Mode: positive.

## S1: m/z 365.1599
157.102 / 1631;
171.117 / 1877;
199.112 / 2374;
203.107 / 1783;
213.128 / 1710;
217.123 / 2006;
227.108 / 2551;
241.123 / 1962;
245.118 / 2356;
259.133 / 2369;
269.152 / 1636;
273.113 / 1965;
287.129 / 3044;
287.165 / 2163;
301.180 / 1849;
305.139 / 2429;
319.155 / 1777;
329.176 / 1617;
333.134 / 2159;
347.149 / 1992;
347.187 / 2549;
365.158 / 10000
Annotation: C19H25O7+; most likely C19H24O7 as [M+H]+. No structure assigned. (p = 0.74). RT 456 s.
Peaks: 157.102 C12H13+ | 171.117 C13H15+ (loss of C6H10O7) | 199.112 C14H15O+ (loss of C5H10O6) | 203.107 C13H15O2+ (loss of C6H10O5) | 213.128 C15H17O+ (loss of C4H8O6) | 217.123 C14H17O2+ (loss of C5H8O5) | 227.108 C15H15O2+ (loss of C4H10O5) | 241.123 C16H17O2+ (loss of C3H8O5) | 245.118 C15H17O3+ (loss of C4H8O4) | 259.133 C16H19O3+ (loss of C3H6O4) | 273.113 C16H17O4+ (loss of C3H8O3) | 287.129 C17H19O4+ (loss of C2H6O3) | 287.165 C18H23O3+ (loss of CH2O4) | 305.139 C17H21O5+ (loss of C2H4O2) | 319.155 C18H23O5+ (loss of CH2O2) | 333.134 C18H21O6+ (loss of CH4O) | 347.149 C19H23O6+ (loss of H2O) | 365.158 C19H25O7+ precursor

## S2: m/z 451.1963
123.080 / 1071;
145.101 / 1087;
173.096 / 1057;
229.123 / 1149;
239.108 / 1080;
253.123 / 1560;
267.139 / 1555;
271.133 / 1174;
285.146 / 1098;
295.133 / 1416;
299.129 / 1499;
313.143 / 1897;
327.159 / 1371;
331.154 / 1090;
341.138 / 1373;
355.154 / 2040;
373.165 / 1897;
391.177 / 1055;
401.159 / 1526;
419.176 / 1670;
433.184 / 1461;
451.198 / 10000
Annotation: C23H31O9+; most likely C23H30O9 as [M+H]+. No structure assigned. (p = 0.83). RT 456 s.
Peaks: 123.080 C8H11O+ | 145.101 C11H13+ | 173.096 C12H13O+ | 229.123 C15H17O2+ | 239.108 C16H15O2+ | 253.123 C17H17O2+ (loss of C6H14O7) | 267.139 C18H19O2+ (loss of C5H12O7) | 271.133 C17H19O3+ (loss of C6H12O6) | 299.129 C18H19O4+ (loss of C5H12O5) | 313.143 C19H21O4+ (loss of C4H10O5) | 327.159 C20H23O4+ (loss of C3H8O5) | 331.154 C19H23O5+ (loss of C4H8O4) | 341.138 C20H21O5+ (loss of C3H10O4) | 355.154 C21H23O5+ (loss of C2H8O4) | 373.165 C21H25O6+ (loss of C2H6O3) | 451.198 C23H31O9+ precursor

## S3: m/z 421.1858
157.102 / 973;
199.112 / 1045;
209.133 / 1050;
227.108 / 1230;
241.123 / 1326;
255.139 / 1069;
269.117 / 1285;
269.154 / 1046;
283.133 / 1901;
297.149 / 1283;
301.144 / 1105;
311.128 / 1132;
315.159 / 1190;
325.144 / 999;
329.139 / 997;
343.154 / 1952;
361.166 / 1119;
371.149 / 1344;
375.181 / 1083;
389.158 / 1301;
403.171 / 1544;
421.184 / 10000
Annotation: C22H29O8+; most likely C22H28O8 as [M+H]+. No structure assigned. (p = 0.71). RT 458 s.
Peaks: 157.102 C12H13+ | 199.112 C14H15O+ | 209.133 C16H17+ | 227.108 C15H15O2+ (loss of C7H14O6) | 241.123 C16H17O2+ (loss of C6H12O6) | 255.139 C17H19O2+ (loss of C5H10O6) | 269.117 C17H17O3+ (loss of C5H12O5) | 269.154 C18H21O2+ (loss of C4H8O6) | 283.133 C18H19O3+ (loss of C4H10O5) | 297.149 C19H21O3+ (loss of C3H8O5) | 301.144 C18H21O4+ (loss of C4H8O4) | 311.128 C19H19O4+ (loss of C3H10O4) | 315.159 C19H23O4+ (loss of C3H6O4) | 325.144 C20H21O4+ (loss of C2H8O4) | 329.139 C19H21O5+ (loss of C3H8O3) | 343.154 C20H23O5+ (loss of C2H6O3) | 361.166 C20H25O6+ (loss of C2H4O2) | 371.149 C21H23O6+ (loss of CH6O2) | 375.181 C21H27O6+ (loss of CH2O2) | 421.184 C22H29O8+ precursor

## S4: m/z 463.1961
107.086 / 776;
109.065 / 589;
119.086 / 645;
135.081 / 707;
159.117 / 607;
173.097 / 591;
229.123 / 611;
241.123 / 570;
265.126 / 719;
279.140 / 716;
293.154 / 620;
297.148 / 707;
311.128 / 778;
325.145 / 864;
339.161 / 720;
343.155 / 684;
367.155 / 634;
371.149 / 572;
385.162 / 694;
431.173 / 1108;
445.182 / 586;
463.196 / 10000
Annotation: The ion is C24H31O9+. (p = 0.91). RT 459 s.
Peaks: 107.086 C8H11+ | 109.065 C7H9O+ | 119.086 C9H11+ | 135.081 C9H11O+ | 159.117 C12H15+ | 173.097 C12H13O+ | 229.123 C15H17O2+ | 241.123 C16H17O2+ | 293.154 C20H21O2+ (loss of C4H10O7) | 297.148 C19H21O3+ (loss of C5H10O6) | 311.128 C19H19O4+ (loss of C5H12O5) | 325.145 C20H21O4+ (loss of C4H10O5) | 339.161 C21H23O4+ (loss of C3H8O5) | 343.155 C20H23O5+ (loss of C4H8O4) | 367.155 C22H23O5+ (loss of C2H8O4) | 371.149 C21H23O6+ (loss of C3H8O3) | 463.196 C24H31O9+ precursor

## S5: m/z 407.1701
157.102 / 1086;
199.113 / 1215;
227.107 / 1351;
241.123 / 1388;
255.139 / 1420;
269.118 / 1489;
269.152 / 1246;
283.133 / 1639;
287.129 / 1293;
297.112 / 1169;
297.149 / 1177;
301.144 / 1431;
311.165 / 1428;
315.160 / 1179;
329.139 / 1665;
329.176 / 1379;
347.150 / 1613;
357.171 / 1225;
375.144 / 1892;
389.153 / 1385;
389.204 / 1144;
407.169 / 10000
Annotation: C21H27O8+; most likely C21H26O8 as [M+H]+. No structure assigned. (p = 0.87). RT 460 s.
Peaks: 157.102 C12H13+ | 199.113 C14H15O+ | 227.107 C15H15O2+ (loss of C6H12O6) | 241.123 C16H17O2+ (loss of C5H10O6) | 255.139 C17H19O2+ (loss of C4H8O6) | 269.118 C17H17O3+ (loss of C4H10O5) | 283.133 C18H19O3+ (loss of C3H8O5) | 287.129 C17H19O4+ (loss of C4H8O4) | 297.112 C18H17O4+ (loss of C3H10O4) | 297.149 C19H21O3+ (loss of C2H6O5) | 301.144 C18H21O4+ (loss of C3H6O4) | 311.165 C20H23O3+ (loss of CH4O5) | 315.160 C19H23O4+ (loss of C2H4O4) | 329.139 C19H21O5+ (loss of C2H6O3) | 329.176 C20H25O4+ (loss of CH2O4) | 347.150 C19H23O6+ (loss of C2H4O2) | 375.144 C20H23O7+ (loss of CH4O) | 407.169 C21H27O8+ precursor

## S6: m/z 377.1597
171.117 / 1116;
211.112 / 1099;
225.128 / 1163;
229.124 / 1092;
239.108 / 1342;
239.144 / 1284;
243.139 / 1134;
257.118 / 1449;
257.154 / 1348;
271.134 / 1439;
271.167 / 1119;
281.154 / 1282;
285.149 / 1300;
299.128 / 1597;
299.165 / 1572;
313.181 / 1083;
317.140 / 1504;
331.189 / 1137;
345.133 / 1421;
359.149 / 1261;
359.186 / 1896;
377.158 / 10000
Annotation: The ion is C20H25O7+. May be an in-source fragment. (p = 1.00). RT 460 s.
Peaks: 171.117 C13H15+ | 211.112 C15H15O+ (loss of C5H10O6) | 225.128 C16H17O+ (loss of C4H8O6) | 229.124 C15H17O2+ (loss of C5H8O5) | 239.108 C16H15O2+ (loss of C4H10O5) | 239.144 C17H19O+ (loss of C3H6O6) | 243.139 C16H19O2+ (loss of C4H6O5) | 257.118 C16H17O3+ (loss of C4H8O4) | 257.154 C17H21O2+ (loss of C3H4O5) | 271.134 C17H19O3+ (loss of C3H6O4) | 281.154 C19H21O2+ (loss of CH4O5) | 285.149 C18H21O3+ (loss of C2H4O4) | 299.128 C18H19O4+ (loss of C2H6O3) | 299.165 C19H23O3+ (loss of CH2O4) | 317.140 C18H21O5+ (loss of C2H4O2) | 345.133 C19H21O6+ (loss of CH4O) | 359.149 C20H23O6+ (loss of H2O) | 377.158 C20H25O7+ precursor

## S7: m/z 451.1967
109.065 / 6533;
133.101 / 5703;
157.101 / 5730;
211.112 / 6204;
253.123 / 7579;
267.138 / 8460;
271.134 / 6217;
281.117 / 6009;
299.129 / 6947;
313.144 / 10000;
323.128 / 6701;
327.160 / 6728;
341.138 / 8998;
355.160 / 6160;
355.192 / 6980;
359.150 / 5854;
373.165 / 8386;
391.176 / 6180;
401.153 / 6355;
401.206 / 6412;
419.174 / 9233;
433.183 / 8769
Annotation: C23H31O9+; most likely C23H30O9 as [M+H]+. No structure assigned. (p = 0.71). RT 463 s.
Peaks: 109.065 C7H9O+ | 133.101 C10H13+ | 157.101 C12H13+ | 211.112 C15H15O+ | 253.123 C17H17O2+ (loss of C6H14O7) | 267.138 C18H19O2+ (loss of C5H12O7) | 271.134 C17H19O3+ (loss of C6H12O6) | 299.129 C18H19O4+ (loss of C5H12O5) | 313.144 C19H21O4+ (loss of C4H10O5) | 323.128 C20H19O4+ (loss of C3H12O5) | 327.160 C20H23O4+ (loss of C3H8O5) | 341.138 C20H21O5+ (loss of C3H10O4) | 355.192 C22H27O4+ (loss of CH4O5) | 359.150 C20H23O6+ (loss of C3H8O3) | 373.165 C21H25O6+ (loss of C2H6O3) | 391.176 C21H27O7+ (loss of C2H4O2)

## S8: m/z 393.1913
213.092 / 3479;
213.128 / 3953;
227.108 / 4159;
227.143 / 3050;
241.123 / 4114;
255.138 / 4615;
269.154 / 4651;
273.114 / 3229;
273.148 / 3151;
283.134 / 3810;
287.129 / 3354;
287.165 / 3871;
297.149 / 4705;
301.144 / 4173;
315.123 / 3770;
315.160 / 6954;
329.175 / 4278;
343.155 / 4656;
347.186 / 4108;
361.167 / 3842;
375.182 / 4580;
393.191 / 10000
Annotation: C21H29O7+; most likely C21H28O7 as [M+H]+. No structure assigned. (p = 0.89). RT 464 s.
Peaks: 213.128 C15H17O+ (loss of C6H12O6) | 227.108 C15H15O2+ (loss of C6H14O5) | 227.143 C16H19O+ (loss of C5H10O6) | 241.123 C16H17O2+ (loss of C5H12O5) | 255.138 C17H19O2+ (loss of C4H10O5) | 269.154 C18H21O2+ (loss of C3H8O5) | 283.134 C18H19O3+ (loss of C3H10O4) | 287.129 C17H19O4+ (loss of C4H10O3) | 287.165 C18H23O3+ (loss of C3H6O4) | 297.149 C19H21O3+ (loss of C2H8O4) | 301.144 C18H21O4+ (loss of C3H8O3) | 315.123 C18H19O5+ (loss of C3H10O2) | 315.160 C19H23O4+ (loss of C2H6O3) | 329.175 C20H25O4+ (loss of CH2O2 + H2O) | 343.155 C20H23O5+ (loss of CH6O2) | 347.186 C20H27O5+ (loss of CH2O2) | 375.182 C21H27O6+ (loss of H2O) | 393.191 C21H29O7+ precursor

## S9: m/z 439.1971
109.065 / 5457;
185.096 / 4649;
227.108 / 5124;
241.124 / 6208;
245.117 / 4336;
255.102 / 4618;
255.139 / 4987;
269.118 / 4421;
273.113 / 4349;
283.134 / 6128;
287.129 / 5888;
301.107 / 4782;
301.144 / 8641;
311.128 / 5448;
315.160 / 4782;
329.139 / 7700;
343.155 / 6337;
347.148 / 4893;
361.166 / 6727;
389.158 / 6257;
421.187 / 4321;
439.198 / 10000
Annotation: Tentative composition C22H31O9+. (p = 0.90). RT 464 s.
Peaks: 109.065 C7H9O+ | 185.096 C13H13O+ | 227.108 C15H15O2+ | 241.124 C16H17O2+ (loss of C6H14O7) | 245.117 C15H17O3+ (loss of C7H14O6) | 255.139 C17H19O2+ (loss of C5H12O7) | 273.113 C16H17O4+ (loss of C6H14O5) | 287.129 C17H19O4+ (loss of C5H12O5) | 301.144 C18H21O4+ (loss of C4H10O5) | 311.128 C19H19O4+ (loss of C3H12O5) | 315.160 C19H23O4+ (loss of C3H8O5) | 329.139 C19H21O5+ (loss of C3H10O4) | 343.155 C20H23O5+ (loss of C2H8O4) | 361.166 C20H25O6+ (loss of C2H6O3) | 421.187 C22H29O8+ (loss of H2O) | 439.198 C22H31O9+ precursor

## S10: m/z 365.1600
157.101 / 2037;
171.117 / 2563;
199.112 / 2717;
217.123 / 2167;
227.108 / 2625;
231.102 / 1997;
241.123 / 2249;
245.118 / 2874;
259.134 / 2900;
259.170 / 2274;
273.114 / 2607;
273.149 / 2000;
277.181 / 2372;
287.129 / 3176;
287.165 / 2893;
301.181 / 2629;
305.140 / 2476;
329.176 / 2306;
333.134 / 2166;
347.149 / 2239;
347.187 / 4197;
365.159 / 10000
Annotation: C19H25O7+; most likely C19H24O7 as [M+H]+. No structure assigned. (p = 0.73). RT 464 s.
Peaks: 157.101 C12H13+ | 171.117 C13H15+ (loss of C6H10O7) | 199.112 C14H15O+ (loss of C5H10O6) | 217.123 C14H17O2+ (loss of C5H8O5) | 227.108 C15H15O2+ (loss of C4H10O5) | 231.102 C14H15O3+ (loss of C5H10O4) | 241.123 C16H17O2+ (loss of C3H8O5) | 245.118 C15H17O3+ (loss of C4H8O4) | 259.134 C16H19O3+ (loss of C3H6O4) | 259.170 C17H23O2+ (loss of C2H2O5) | 273.114 C16H17O4+ (loss of C3H8O3) | 273.149 C17H21O3+ (loss of C2H4O4) | 277.181 C17H25O3+ (loss of C2O4) | 287.129 C17H19O4+ (loss of C2H6O3) | 287.165 C18H23O3+ (loss of CH2O4) | 305.140 C17H21O5+ (loss of C2H4O2) | 333.134 C18H21O6+ (loss of CH4O) | 347.149 C19H23O6+ (loss of H2O) | 365.159 C19H25O7+ precursor

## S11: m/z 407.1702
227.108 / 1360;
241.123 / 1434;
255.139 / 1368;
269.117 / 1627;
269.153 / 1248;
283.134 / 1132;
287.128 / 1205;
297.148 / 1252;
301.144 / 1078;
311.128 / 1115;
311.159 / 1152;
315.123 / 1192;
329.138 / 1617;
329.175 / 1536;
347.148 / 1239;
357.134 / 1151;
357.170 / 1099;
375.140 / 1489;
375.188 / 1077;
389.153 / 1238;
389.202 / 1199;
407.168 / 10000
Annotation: Tentatively Ailantinol A, COC(=O)C(C)C1CC(=O)OC2CC3C(C)=CC(=O)C(O)C3(C)C3C(=O)OCC213 or a related isomer (C21H26O8, [M+H]+). (p = 0.50). RT 466 s.
Peaks: 227.108 C15H15O2+ (loss of C6H12O6) | 241.123 C16H17O2+ (loss of C5H10O6) | 255.139 C17H19O2+ (loss of C4H8O6) | 269.117 C17H17O3+ (loss of C4H10O5) | 269.153 C18H21O2+ (loss of C3H6O6) | 283.134 C18H19O3+ (loss of C3H8O5) | 287.128 C17H19O4+ (loss of C4H8O4) | 297.148 C19H21O3+ (loss of C2H6O5) | 301.144 C18H21O4+ (loss of C3H6O4) | 311.128 C19H19O4+ (loss of C2H8O4) | 315.123 C18H19O5+ (loss of C3H8O3) | 329.138 C19H21O5+ (loss of C2H6O3) | 329.175 C20H25O4+ (loss of CH2O4) | 357.134 C20H21O6+ (loss of CH6O2) | 407.168 C21H27O8+ precursor

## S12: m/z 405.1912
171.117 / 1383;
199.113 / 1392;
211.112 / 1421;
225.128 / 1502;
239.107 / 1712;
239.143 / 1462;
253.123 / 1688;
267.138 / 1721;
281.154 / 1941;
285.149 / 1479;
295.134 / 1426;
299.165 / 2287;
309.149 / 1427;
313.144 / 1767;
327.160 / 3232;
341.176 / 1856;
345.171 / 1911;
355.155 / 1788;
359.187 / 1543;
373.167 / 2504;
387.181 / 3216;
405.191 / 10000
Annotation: C22H29O7+; most likely C22H28O7 as [M+H]+. No structure assigned. (p = 0.84). RT 467 s.
Peaks: 171.117 C13H15+ | 199.113 C14H15O+ | 211.112 C15H15O+ (loss of C7H14O6) | 225.128 C16H17O+ (loss of C6H12O6) | 239.107 C16H15O2+ (loss of C6H14O5) | 239.143 C17H19O+ (loss of C5H10O6) | 253.123 C17H17O2+ (loss of C5H12O5) | 267.138 C18H19O2+ (loss of C4H10O5) | 281.154 C19H21O2+ (loss of C3H8O5) | 285.149 C18H21O3+ (loss of C4H8O4) | 295.134 C19H19O3+ (loss of C3H10O4) | 299.165 C19H23O3+ (loss of C3H6O4) | 309.149 C20H21O3+ (loss of C2H8O4) | 313.144 C19H21O4+ (loss of C3H8O3) | 327.160 C20H23O4+ (loss of C2H6O3) | 341.176 C21H25O4+ (loss of CH2O2 + H2O) | 345.171 C20H25O5+ (loss of C2H4O2) | 355.155 C21H23O5+ (loss of CH6O2) | 359.187 C21H27O5+ (loss of CH2O2) | 387.181 C22H27O6+ (loss of H2O) | 405.191 C22H29O7+ precursor

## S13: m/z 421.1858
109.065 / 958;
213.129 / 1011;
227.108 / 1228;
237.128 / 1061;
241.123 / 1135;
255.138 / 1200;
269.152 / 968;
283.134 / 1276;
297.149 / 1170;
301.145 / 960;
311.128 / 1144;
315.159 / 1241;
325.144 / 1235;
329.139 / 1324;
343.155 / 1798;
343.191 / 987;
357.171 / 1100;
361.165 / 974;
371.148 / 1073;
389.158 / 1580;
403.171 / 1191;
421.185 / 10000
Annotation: C22H29O8+; most likely C22H28O8 as [M+H]+. No structure assigned. (p = 0.87). RT 471 s.
Peaks: 109.065 C7H9O+ | 227.108 C15H15O2+ (loss of C7H14O6) | 237.128 C17H17O+ (loss of C5H12O7) | 241.123 C16H17O2+ (loss of C6H12O6) | 255.138 C17H19O2+ (loss of C5H10O6) | 283.134 C18H19O3+ (loss of C4H10O5) | 297.149 C19H21O3+ (loss of C3H8O5) | 301.145 C18H21O4+ (loss of C4H8O4) | 311.128 C19H19O4+ (loss of C3H10O4) | 315.159 C19H23O4+ (loss of C3H6O4) | 325.144 C20H21O4+ (loss of C2H8O4) | 329.139 C19H21O5+ (loss of C3H8O3) | 343.155 C20H23O5+ (loss of C2H6O3) | 343.191 C21H27O4+ (loss of CH2O4) | 357.171 C21H25O5+ (loss of CH2O2 + H2O) | 361.165 C20H25O6+ (loss of C2H4O2) | 421.185 C22H29O8+ precursor

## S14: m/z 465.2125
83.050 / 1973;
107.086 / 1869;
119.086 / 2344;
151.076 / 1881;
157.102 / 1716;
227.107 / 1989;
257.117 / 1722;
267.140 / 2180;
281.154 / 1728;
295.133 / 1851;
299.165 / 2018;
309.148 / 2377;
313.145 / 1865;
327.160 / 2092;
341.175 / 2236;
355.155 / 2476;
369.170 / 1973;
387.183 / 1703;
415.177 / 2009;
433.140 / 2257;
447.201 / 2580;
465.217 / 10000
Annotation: Tentative composition C24H33O9+. (p = 0.81). RT 471 s.
Possible structures for C24H32O9 [M+H]+ (probability): Renillafoulin A, CC(=O)OC1CCC(C)=CC2OC(=O)C(C)C2(O)C(OC(C)=O)C2C(C)(O)C(=O)C=CC12C 20% | CC(=O)OCC1=CC2OC(=O)C(C)C2(O)C(O)C2C(C)C(=O)C=CC2(C)C(OC(C)=O)CC1 4% | CC(=O)OC1C(C)C2C(OC(C)=O)C3(O)C(C=C(C)CCC(=O)C2(C)C2OC12)OC(=O)C3C 3% | something else 73%
Peaks: 83.050 C5H7O+ | 107.086 C8H11+ | 119.086 C9H11+ | 151.076 C9H11O2+ | 157.102 C12H13+ | 227.107 C15H15O2+ | 257.117 C16H17O3+ | 281.154 C19H21O2+ (loss of C5H12O7) | 299.165 C19H23O3+ (loss of C5H10O6) | 313.145 C19H21O4+ (loss of C5H12O5) | 327.160 C20H23O4+ (loss of C4H10O5) | 341.175 C21H25O4+ (loss of C3H8O5) | 355.155 C21H23O5+ (loss of C3H10O4) | 369.170 C22H25O5+ (loss of C2H8O4) | 447.201 C24H31O8+ (loss of H2O) | 465.217 C24H33O9+ precursor

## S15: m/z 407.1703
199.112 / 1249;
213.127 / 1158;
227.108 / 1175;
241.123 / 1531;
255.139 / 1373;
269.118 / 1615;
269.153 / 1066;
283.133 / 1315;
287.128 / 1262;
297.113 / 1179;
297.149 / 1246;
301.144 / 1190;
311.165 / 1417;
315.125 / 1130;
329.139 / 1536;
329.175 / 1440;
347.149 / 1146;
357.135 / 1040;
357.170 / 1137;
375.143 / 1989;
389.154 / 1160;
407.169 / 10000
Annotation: Tentative composition C21H27O8+. (p = 0.90). RT 472 s.
Peaks: 199.112 C14H15O+ | 213.127 C15H17O+ (loss of C6H10O7) | 241.123 C16H17O2+ (loss of C5H10O6) | 255.139 C17H19O2+ (loss of C4H8O6) | 269.118 C17H17O3+ (loss of C4H10O5) | 269.153 C18H21O2+ (loss of C3H6O6) | 283.133 C18H19O3+ (loss of C3H8O5) | 287.128 C17H19O4+ (loss of C4H8O4) | 297.113 C18H17O4+ (loss of C3H10O4) | 297.149 C19H21O3+ (loss of C2H6O5) | 301.144 C18H21O4+ (loss of C3H6O4) | 311.165 C20H23O3+ (loss of CH4O5) | 329.139 C19H21O5+ (loss of C2H6O3) | 329.175 C20H25O4+ (loss of CH2O4) | 347.149 C19H23O6+ (loss of C2H4O2) | 357.135 C20H21O6+ (loss of CH6O2) | 407.169 C21H27O8+ precursor

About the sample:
Source given for the study: environmental samples
Mass spectrometer: Q Exactive
Preparation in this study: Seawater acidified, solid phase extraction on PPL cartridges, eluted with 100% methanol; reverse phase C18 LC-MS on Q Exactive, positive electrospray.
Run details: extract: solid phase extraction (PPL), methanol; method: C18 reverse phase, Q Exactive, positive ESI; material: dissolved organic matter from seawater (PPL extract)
Title: Lab ETNP 2017 and 2018
